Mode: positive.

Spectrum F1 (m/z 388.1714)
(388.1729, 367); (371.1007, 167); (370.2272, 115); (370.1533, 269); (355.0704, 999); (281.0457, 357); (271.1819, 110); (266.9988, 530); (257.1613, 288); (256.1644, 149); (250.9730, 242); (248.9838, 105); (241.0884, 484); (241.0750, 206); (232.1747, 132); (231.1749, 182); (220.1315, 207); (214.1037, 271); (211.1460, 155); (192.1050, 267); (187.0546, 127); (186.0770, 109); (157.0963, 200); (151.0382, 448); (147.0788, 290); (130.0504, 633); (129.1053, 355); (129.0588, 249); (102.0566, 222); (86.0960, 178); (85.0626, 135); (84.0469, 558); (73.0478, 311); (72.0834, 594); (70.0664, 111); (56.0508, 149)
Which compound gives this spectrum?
Small ions: 130.0504 C5H8NO3+, 86.0960 C5H12N+, 70.0664 C4H8N+, 56.0508 C3H6N+. Often a marker: 86.0960 (leucine or isoleucine immonium); isomers are possible. No confident formula. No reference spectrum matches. RT 10.3 min.

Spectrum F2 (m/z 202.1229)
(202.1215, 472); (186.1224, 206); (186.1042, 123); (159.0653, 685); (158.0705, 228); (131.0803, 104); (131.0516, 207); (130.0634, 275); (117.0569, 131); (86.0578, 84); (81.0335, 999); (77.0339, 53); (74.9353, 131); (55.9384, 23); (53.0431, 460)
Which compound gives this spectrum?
Best ion formula, uncertain: C13H16NO+. Much of the strong signal is not assigned to this ion. RT 10.3 min.

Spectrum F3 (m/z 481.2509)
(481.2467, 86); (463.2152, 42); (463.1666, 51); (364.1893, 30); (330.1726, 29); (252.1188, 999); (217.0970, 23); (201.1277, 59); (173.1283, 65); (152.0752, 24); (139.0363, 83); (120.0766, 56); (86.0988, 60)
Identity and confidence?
Best ion formula, uncertain: C22H38N2NaO8+. Another ion of the same compound would help confirm this. RT 10.3 min.

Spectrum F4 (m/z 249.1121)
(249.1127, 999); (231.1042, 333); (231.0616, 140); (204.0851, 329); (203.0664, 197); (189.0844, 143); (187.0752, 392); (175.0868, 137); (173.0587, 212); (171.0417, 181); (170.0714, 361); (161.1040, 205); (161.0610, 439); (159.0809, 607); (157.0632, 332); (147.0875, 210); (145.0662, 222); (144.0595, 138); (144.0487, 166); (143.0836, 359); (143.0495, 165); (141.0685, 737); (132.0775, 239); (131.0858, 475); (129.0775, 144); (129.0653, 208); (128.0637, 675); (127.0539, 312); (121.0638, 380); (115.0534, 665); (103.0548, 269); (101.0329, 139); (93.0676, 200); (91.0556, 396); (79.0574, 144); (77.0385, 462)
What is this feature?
Best ion formula, uncertain: C14H17O4+. This spectrum alone may not be enough to confirm it. RT 10.3 min.

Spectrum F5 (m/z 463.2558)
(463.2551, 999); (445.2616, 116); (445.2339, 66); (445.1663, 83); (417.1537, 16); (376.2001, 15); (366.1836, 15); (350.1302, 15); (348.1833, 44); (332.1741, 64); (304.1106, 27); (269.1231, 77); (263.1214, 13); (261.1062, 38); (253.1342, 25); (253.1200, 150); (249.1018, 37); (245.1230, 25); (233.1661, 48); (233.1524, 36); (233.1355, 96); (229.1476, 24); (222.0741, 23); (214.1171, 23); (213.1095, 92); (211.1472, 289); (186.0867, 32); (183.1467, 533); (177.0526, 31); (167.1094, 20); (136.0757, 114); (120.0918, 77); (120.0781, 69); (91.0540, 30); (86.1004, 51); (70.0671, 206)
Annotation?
Best ion formula, uncertain: C23H35N4O6+. A better scan would help confirm this. RT 10.3 min.

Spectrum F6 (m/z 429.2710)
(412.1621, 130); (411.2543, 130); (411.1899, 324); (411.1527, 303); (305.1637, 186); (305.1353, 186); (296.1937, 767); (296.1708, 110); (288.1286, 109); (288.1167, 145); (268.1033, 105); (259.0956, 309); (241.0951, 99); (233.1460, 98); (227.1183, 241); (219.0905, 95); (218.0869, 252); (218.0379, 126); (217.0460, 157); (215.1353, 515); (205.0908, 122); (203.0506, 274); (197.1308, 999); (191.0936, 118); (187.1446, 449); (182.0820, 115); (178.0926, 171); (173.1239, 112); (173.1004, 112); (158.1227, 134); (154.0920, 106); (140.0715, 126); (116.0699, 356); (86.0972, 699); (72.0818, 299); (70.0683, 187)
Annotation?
Best ion formula, uncertain: C20H37N4O6+. RT 10.3 min.

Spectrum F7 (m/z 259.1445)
(259.1431, 999) (precursor); (223.0807, 14); (187.1211, 25); (187.0825, 13); (180.0777, 37); (173.9874, 12); (168.0886, 92) (C8H12N2O2+•); (160.0721, 12); (157.1006, 23) (C12H13+); (144.0819, 28) (C10H10N+); (136.1144, 16); (131.0546, 11); (131.0463, 47); (130.0635, 37); (124.0998, 23); (124.0917, 10); (123.0969, 10); (123.0860, 10); (121.0667, 20); (111.0920, 252) (C6H11N2+); (110.0845, 14); (109.0746, 76); (107.0497, 95) (C7H7O+); (103.0537, 151) (C8H7+); (95.0646, 45); (91.0528, 18); (84.9603, 13); (81.0340, 33) (C5H5O+); (79.0569, 156); (77.0385, 84) (C6H5+); (72.0823, 23); (70.0688, 54); (69.0710, 8); (68.0538, 11); (55.0571, 17); (51.0310, 20)
Which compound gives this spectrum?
Best ion formula, uncertain: C15H19N2O2+. (p = 0.59). RT 10.3 min.

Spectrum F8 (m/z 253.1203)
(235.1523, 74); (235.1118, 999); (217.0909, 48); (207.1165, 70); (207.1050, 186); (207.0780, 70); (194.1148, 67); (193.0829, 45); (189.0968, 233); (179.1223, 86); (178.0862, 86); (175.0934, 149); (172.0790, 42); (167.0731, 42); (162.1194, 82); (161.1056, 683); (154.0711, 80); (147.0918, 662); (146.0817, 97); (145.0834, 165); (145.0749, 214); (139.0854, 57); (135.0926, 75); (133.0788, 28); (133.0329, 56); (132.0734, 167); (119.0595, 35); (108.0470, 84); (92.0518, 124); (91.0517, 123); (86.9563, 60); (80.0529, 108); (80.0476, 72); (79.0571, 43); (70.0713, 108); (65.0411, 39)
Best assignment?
Losses from the precursor: H2O to 235.1118. Tentative formulas, best first: C9H21N2O4S+ 0.51. If right, neutral C9H20N2O4S, [M+H]+. Assuming C9H21N2O4S+: fragments: 235.1118 C9H19N2O3S+, 207.1165 C8H19N2O2S+, 179.1223 C7H19N2OS+, 172.0790 C8H14NOS+, 167.0731 C6H15O3S+, 147.0918 C9H11N2+, 146.0817 C6H12NO3+, 135.0926 C8H11N2+, 133.0329 C5H9O2S+, 108.0470 C3H10NOS+. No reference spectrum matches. RT 10.3 min.

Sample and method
Source given for the study: vinegar
Mass spectrometer: Agilent 5977B,  TripleTOF5600
This injection: material: commercial vinegar
Study: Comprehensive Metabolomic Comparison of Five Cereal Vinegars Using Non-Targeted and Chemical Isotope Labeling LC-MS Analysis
